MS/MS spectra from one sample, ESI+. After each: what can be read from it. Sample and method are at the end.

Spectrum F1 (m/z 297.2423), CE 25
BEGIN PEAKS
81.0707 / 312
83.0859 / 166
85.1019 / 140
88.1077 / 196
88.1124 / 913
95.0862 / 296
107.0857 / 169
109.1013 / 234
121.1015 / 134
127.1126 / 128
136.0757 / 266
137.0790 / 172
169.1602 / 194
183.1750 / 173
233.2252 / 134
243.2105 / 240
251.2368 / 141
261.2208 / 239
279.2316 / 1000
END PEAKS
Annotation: Best ion formula, uncertain: C18H33O3+. Retention time: 44 s.

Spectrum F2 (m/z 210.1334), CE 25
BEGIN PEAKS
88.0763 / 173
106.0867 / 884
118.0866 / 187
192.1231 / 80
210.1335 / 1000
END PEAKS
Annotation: Tentatively bis-tris, OCCN(CCO)C(CO)(CO)CO (C8H19NO5, [M+H]+). The spectrum may be mixed. Retention time: 45 s.
Fragment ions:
- m/z 210.1335 C8H20NO5+ (precursor)
- m/z 192.1231 C8H18NO4+ (H2O lost)
- m/z 118.0866 C5H12NO2+ (C3H8O3 lost)
- m/z 106.0867 C4H12NO2+
- m/z 88.0763 C4H10NO+
Possible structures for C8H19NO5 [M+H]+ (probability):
- bis-tris, OCCN(CCO)C(CO)(CO)CO, p=66%
- something else, p=34%

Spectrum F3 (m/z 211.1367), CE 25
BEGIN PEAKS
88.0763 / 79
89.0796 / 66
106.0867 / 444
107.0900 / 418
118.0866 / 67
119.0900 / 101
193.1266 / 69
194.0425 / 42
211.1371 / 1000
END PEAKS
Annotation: Composition C8H20NO5+; not identified further. The selected precursor is its M+1 isotope peak. The spectrum may be mixed. Retention time: 46 s.

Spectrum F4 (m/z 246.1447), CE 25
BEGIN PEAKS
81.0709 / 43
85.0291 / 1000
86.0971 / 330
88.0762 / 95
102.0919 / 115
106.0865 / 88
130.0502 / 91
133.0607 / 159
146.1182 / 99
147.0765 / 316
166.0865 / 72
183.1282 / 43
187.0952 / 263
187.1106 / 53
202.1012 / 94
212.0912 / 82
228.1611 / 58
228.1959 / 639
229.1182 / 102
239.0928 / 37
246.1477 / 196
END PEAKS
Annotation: By mass alone: 146.1182 C7H16NO2+, 130.0502 C5H8NO3+, 106.0865 C4H12NO2+, 102.0919 C5H12NO+, 88.0762 C4H10NO+, 86.0971 C5H12N+, 85.0291 C4H5O2+. The spectrum may be mixed. Retention time: 46 s.

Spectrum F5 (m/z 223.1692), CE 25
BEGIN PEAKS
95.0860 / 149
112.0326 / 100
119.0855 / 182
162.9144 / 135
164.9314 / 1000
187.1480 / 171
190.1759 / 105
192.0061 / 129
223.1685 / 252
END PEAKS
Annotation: Composition C14H23O2+; not identified further. This scan alone may not settle the call. Some main peaks are unassigned, so the spectrum may be mixed. The spectrum may be mixed. Retention time: 43 s.

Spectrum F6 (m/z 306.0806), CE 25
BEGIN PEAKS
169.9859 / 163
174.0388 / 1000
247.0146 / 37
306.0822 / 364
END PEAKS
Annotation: Tentatively Guanosine, Nc1nc2c(ncn2C2OC(CO)C(O)C2O)c(=O)[nH]1 or a related isomer (C10H13N5O5, [M+Na]+). Retention time: 47 s.
Fragment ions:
- m/z 306.0822 C10H13N5NaO5+ (precursor)
- m/z 174.0388 C5H5N5NaO+
Possible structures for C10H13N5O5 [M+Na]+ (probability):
- Guanosine, Nc1nc2c(ncn2C2OC(CO)C(O)C2O)c(=O)[nH]1, p=28%
- something else, p=72%

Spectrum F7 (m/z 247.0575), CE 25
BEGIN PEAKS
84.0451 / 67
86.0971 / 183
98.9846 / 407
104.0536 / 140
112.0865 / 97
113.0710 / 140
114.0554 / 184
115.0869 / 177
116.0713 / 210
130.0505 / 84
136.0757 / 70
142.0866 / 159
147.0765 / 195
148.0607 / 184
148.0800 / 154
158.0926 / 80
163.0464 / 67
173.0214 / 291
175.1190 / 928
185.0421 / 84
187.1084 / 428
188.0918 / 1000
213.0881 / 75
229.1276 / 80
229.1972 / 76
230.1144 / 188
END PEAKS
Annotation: By mass alone: 158.0926 C6H12N3O2+, 130.0505 C5H8NO3+, 116.0713 C5H10NO2+, 115.0869 C5H11N2O+, 114.0554 C5H8NO2+, 113.0710 C5H9N2O+, 84.0451 C4H6NO+. Retention time: 45 s.

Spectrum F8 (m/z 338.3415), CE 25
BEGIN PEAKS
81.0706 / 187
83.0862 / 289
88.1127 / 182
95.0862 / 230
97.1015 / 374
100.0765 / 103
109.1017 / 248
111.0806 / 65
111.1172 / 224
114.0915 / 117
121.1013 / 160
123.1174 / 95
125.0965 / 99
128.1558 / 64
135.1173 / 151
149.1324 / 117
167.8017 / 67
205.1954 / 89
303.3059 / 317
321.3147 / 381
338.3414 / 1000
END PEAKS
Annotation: Composition C22H44NO+; not identified further. Class: Fatty Acyls. Retention time: 44 s.
Fragment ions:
- m/z 338.3414 C22H44NO+ (precursor)
- m/z 303.3059 C22H39+ (H2O + NH3 lost)
- m/z 149.1324 C11H17+
- m/z 135.1173 C10H15+
- m/z 125.0965 C8H13O+
- m/z 123.1174 C9H15+
- m/z 121.1013 C9H13+
- m/z 114.0915 C6H12NO+
- m/z 111.1172 C8H15+
- m/z 111.0806 C7H11O+
- m/z 109.1017 C8H13+
- m/z 100.0765 C5H10NO+
- m/z 97.1015 C7H13+
- m/z 95.0862 C7H11+
- m/z 88.1127 C5H14N+
- m/z 83.0862 C6H11+
- m/z 81.0706 C6H9+

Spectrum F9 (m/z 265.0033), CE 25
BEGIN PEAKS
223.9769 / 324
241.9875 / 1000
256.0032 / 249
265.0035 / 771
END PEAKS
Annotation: Reads as iron adduct ion (FeC10H11NO4+). Retention time: 44 s.

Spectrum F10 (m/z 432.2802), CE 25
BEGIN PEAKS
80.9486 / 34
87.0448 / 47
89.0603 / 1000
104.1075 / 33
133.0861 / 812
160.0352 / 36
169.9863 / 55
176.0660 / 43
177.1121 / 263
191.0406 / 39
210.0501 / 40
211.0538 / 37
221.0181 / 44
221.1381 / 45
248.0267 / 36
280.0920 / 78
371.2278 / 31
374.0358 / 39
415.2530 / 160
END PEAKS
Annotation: [M+NH4]+ of C18H38O10, probably Nonaethylene glycol, OCCOCCOCCOCCOCCOCCOCCOCCOCCO. Class: Organooxygen compounds. Retention time: 47 s.
Fragment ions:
- m/z 177.1121 C8H17O4+ (piece *CCOCCOCCOCCO)
- m/z 133.0861 C6H13O3+ (piece *CCOCCOCCO)
- m/z 89.0603 C4H9O2+ (piece *CCOCCO)
- m/z 87.0448 C4H7O2+
Possible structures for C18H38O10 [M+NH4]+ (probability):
- Nonaethylene glycol, OCCOCCOCCOCCOCCOCCOCCOCCOCCO, p=86%
- something else, p=14%

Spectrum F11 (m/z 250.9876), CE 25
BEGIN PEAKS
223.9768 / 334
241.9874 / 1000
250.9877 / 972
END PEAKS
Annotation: Reads as inorganic or metal-containing ion. Retention time: 44 s.

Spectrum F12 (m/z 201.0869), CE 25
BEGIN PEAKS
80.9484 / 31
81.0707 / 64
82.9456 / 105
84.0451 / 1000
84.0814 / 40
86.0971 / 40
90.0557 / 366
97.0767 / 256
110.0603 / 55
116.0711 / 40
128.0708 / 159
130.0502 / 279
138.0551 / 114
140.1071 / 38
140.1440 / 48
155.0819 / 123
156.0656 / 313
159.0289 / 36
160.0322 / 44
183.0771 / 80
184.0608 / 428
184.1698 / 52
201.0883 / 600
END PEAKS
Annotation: Tentatively CC(NC(=O)CCC(N)C(=O)O)C(=O)O or a related isomer (C8H14N2O5, [M+H-H2O]+). Retention time: 46 s.
Fragment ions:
- m/z 201.0883 C8H13N2O4+ (precursor)
- m/z 184.0608 C8H10NO4+ (NH3 lost)
- m/z 183.0771 C8H11N2O3+ (H2O lost)
- m/z 156.0656 C7H10NO3+ (CH3NO lost)
- m/z 155.0819 C7H11N2O2+ (CH2O2 lost)
- m/z 138.0551 C7H8NO2+ (CH5NO2 lost)
- m/z 130.0502 C5H8NO3+ (C3H5NO lost)
- m/z 128.0708 C6H10NO2+ (C2H3NO2 lost)
- m/z 110.0603 C6H8NO+ (C2H5NO3 lost)
- m/z 97.0767 C5H9N2+
- m/z 90.0557 C3H8NO2+
- m/z 86.0971 C5H12N+
- m/z 84.0814 C5H10N+
- m/z 84.0451 C4H6NO+
- m/z 81.0707 C6H9+
Possible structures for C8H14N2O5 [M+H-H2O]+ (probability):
- CC(NC(=O)CCC(N)C(=O)O)C(=O)O, p=41%
- Alanine glutamate, CC(N)C(=O)NC(CCC(=O)O)C(=O)O, p=5%
- r-glutamyl alanine, CC(NC(=O)C(N)CCC(=O)O)C(=O)O, p=5%
- 2-amino-5-[(2S)-2-aminopropanoyl]oxy-5-oxopentanoic acid, CC(N)C(=O)OC(=O)CCC(N)C(=O)O, p=3%
- something else, p=46%

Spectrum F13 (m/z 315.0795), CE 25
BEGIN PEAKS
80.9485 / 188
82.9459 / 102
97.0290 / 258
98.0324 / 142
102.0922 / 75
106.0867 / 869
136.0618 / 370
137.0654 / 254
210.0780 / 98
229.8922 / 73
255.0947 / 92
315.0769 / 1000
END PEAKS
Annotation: By mass alone: 106.0867 C4H12NO2+, 102.0922 C5H12NO+, 97.0290 C5H5O2+. Ranked ion formulas (unconfirmed): C10H16N2NaO8+ (48% of fragment height). Retention time: 45 s.

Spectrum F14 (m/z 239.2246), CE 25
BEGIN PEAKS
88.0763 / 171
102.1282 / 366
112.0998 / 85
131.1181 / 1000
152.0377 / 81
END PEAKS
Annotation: By mass alone: 102.1282 C6H16N+. Retention time: 44 s.

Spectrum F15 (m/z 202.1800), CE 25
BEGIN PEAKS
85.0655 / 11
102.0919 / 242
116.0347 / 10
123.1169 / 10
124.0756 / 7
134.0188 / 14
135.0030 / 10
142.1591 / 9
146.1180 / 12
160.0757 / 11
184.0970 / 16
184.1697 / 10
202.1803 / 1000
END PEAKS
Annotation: Tentatively 4-Hydroxy-1-(2-hydroxyethyl)-2,2,6,6-tetramethylpiperidine, CC1(C)CC(O)CC(C)(C)N1CCO (C11H23NO2, [M+H]+). Class: Piperidines. Retention time: 48 s.
Fragment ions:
- m/z 202.1803 C11H24NO2+ (precursor)
- m/z 184.1697 C11H22NO+ (H2O lost)
- m/z 146.1180 C7H16NO2+ (C4H8 lost)
- m/z 102.0919 C5H12NO+
- m/z 85.0655 C5H9O+
Possible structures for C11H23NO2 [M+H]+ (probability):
- 4-Hydroxy-1-(2-hydroxyethyl)-2,2,6,6-tetramethylpiperidine, CC1(C)CC(O)CC(C)(C)N1CCO, p=67%
- 1-(2-hydroxyethyl)-2,2,5,6-tetramethylpiperidin-4-ol, CC1C(O)CC(C)(C)N(CCO)C1C, p=3%
- something else, p=30%

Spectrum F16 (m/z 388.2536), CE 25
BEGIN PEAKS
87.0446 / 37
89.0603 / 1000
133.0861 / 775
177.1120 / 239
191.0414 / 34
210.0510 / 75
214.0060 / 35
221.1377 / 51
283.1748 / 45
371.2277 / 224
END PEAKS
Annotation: [M+NH4]+ of C16H34O9, probably Octaethylene glycol, OCCOCCOCCOCCOCCOCCOCCOCCO. Class: Organooxygen compounds. Retention time: 47 s.
Fragment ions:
- m/z 177.1120 C8H17O4+ (piece *CCOCCOCCOCCO)
- m/z 133.0861 C6H13O3+ (piece *CCOCCOCCO)
- m/z 89.0603 C4H9O2+ (piece *CCOCCO)
Possible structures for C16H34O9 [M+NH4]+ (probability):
- Octaethylene glycol, OCCOCCOCCOCCOCCOCCOCCOCCO, p=90%
- something else, p=10%

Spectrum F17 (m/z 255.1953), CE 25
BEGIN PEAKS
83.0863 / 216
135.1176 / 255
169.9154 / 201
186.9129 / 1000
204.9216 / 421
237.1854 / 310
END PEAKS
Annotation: Best ion formula, uncertain: C15H27O3+. This scan alone may not settle the call. Some main peaks are unassigned, so the spectrum may be mixed. The spectrum may be mixed. Retention time: 40 s.

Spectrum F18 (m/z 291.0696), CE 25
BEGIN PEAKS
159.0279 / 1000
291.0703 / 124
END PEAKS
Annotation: Tentatively Inosine, O=c1nc[nH]c2c1ncn2C1OC(CO)C(O)C1O or a related isomer (C10H12N4O5, [M+Na]+). This ion alone may not settle the call. Retention time: 47 s.
Fragment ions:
- m/z 291.0703 C10H12N4NaO5+ (precursor)
- m/z 159.0279 C5H4N4NaO+

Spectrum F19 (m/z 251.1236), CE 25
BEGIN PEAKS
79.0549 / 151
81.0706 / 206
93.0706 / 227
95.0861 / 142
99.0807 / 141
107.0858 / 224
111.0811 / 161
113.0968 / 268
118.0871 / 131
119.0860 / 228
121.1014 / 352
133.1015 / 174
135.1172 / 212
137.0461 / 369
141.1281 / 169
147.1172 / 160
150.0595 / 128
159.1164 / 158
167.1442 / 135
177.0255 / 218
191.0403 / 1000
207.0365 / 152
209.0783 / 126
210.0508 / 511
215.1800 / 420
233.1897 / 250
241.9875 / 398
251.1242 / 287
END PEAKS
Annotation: Neutral losses: C3H6 to 209.0783. By mass alone: 137.0461 C5H5N4O+, 121.1014 C9H13+, 119.0860 C9H11+, 118.0871 C5H12NO2+, 113.0968 C7H13O+, 111.0811 C7H11O+, 107.0858 C8H11+, 95.0861 C7H11+, 93.0706 C7H9+, 81.0706 C6H9+, 79.0549 C6H7+. Retention time: 46 s.

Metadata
Instrument: Thermo Q Exactive Orbitrap
This injection: run type: pooled QC; method: positive ion mode; material: Renal cancer cells (RCC4); sample source: Renal cancer cells (RCC4) Factor Value[Ion; chromatography: Reversed phase; ACQUITY UPLC CSH C18 (150 x 2.1mm,1.7um)
Data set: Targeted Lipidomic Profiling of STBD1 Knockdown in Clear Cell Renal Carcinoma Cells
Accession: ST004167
